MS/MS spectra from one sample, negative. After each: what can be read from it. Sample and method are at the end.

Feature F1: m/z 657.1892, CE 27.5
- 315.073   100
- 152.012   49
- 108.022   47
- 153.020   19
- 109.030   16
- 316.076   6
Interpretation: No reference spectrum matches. Ranked ion formulas (unconfirmed): C25H37O20-, score 0.70; C36H34O10P-, score 0.26. Low-mass fragments fit 109.030 C6H5O2-.

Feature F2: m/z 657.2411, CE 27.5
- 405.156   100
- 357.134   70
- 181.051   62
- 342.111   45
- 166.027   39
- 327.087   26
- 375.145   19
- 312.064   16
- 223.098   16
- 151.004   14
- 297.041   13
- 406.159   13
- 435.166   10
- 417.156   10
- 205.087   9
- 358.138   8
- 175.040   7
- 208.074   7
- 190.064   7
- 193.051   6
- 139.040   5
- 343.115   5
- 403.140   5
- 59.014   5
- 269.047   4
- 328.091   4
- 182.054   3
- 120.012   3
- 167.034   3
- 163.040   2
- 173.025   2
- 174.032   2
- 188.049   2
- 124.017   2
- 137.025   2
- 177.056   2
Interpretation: Fragments: 405.156 C21H25O8-, 357.134 C20H21O6-. C30H41O16-; most likely C28H38O14 as [M+CH3COO]-. No structure assigned. Class: Lignan glycosides.
Ranked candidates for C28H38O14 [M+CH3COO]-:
- COc1cc(C2OC(c3cc(OC)c(OC4OC(CO)C(O)C(O)C4O)c(OC)c3)C(CO)C2CO)cc(OC)c1O (0.08)
- COc1cc(C2OCC(C(O)c3cc(OC)c(OC4OC(CO)C(O)C(O)C4O)c(OC)c3)C2CO)cc(OC)c1O (in silico) (0.08)
- something else (0.84)

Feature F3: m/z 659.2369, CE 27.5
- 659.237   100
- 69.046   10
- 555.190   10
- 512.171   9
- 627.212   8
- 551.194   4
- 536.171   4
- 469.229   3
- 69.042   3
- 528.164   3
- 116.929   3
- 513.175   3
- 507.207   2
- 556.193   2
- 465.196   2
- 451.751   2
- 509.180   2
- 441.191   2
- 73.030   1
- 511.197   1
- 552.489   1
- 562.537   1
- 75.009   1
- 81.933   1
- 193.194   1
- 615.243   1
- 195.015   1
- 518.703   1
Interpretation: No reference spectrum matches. No confident formula. Neutral losses: CH4O to 627.212. Low-mass fragments fit 75.009 C2H3O3-, 73.030 C3H5O2-, 69.046 C3H5N2-.

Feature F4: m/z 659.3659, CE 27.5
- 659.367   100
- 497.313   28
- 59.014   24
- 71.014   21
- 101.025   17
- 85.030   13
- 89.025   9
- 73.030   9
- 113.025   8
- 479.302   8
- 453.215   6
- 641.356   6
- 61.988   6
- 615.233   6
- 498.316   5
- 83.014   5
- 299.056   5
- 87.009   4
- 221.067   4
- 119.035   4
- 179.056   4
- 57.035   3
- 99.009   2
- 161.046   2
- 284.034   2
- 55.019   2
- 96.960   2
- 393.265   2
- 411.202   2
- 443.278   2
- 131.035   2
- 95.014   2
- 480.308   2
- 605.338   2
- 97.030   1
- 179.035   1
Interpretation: Best ion formula, uncertain: C33H55O13-.

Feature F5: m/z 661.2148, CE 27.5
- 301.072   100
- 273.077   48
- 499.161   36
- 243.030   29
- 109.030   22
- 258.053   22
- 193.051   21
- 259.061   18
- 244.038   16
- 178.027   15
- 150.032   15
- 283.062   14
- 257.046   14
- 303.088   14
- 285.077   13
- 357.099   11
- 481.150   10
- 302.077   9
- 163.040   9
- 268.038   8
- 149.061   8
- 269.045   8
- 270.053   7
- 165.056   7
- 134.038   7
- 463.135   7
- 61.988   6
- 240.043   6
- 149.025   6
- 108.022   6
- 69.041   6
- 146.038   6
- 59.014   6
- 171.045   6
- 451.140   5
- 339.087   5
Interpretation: Best ion formula, uncertain: C32H37O15-.

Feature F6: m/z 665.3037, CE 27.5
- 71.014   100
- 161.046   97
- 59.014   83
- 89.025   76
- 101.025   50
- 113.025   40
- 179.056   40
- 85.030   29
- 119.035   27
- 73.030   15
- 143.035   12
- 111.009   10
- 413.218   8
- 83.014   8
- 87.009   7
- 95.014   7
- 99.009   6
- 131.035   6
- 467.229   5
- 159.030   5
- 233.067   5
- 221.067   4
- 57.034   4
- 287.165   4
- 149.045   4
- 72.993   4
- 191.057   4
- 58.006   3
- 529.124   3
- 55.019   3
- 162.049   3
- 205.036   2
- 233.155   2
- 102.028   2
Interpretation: C30H49O16-; most likely C30H50O16 as [M-H]-. No structure assigned.

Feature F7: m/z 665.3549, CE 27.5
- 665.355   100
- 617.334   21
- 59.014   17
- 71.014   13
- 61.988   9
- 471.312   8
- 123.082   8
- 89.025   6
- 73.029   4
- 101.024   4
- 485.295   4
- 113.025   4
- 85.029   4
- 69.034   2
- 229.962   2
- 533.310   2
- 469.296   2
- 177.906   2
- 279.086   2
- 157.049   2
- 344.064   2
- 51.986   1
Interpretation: Best ion formula, uncertain: C35H53O12-.

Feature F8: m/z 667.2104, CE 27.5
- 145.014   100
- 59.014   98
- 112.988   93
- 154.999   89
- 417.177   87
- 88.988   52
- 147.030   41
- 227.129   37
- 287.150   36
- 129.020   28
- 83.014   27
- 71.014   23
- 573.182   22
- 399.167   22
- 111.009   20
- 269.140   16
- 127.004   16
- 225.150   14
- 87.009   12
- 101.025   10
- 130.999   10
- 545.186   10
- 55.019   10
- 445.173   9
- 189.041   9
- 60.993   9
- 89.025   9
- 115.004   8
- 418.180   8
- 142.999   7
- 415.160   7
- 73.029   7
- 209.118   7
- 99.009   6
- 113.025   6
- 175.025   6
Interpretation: Best ion formula, uncertain: C27H39O19-.

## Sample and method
Source given for the study: Platycodon grandiflorus
Instrument: Q Exactive
Dataset: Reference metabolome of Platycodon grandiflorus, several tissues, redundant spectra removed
